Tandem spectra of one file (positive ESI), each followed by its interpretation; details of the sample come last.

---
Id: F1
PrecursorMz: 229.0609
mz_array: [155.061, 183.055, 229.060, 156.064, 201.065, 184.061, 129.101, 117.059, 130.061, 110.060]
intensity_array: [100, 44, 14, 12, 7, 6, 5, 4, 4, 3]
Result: Ion C12H9N2O3+, likely [M+H]+ of C12H8N2O3; structure open. Confidence 0.79. Retention time: 3.0 min.
Possible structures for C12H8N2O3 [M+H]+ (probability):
  1-hydroxy-9H-pyrido[3,4-b]indole-3-carboxylic acid, O=C(O)c1cc2c([nH]c3ccccc32)c(O)n1: 4%
  1,6-phenazinediol-5-oxide, O=c1cccc2n(O)c3c(O)cccc3nc1-2: 3%
  1,8-Phenazinediol-10-oxide, O=c1ccc2nc3cccc(O)c3n(O)c-2c1: 3%
  other: 90%
Peaks:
  229.060 C12H9N2O3+ (precursor)
  201.065 C11H9N2O2+ (CO lost)
  183.055 C11H7N2O+ (CH2O2 lost)
  155.061 C10H7N2+ (C2H2O3 lost)

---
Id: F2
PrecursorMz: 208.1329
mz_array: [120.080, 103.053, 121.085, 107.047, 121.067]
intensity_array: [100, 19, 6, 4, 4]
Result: Ion formula C12H18NO2+; adduct and structure open. Class: Carboxylic acids and derivatives. A better scan would help confirm this. Confidence 0.92. Retention time: 3.2 min.
Peaks:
  120.080 C8H10N+ (C4H8O2 lost)
  103.053 C8H7+ (C4H11NO2 lost)

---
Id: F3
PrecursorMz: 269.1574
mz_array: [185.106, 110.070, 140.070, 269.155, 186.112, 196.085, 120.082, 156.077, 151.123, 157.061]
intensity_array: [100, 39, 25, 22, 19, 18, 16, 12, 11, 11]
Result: No confident formula. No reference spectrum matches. Retention time: 3.2 min.

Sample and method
Source given for the study: animalia
Acquired on: maXis
Preparation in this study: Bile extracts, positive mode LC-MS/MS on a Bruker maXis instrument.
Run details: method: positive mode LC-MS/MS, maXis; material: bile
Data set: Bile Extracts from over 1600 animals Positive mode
Keywords: Bile Acids, Animals, Bile Salts
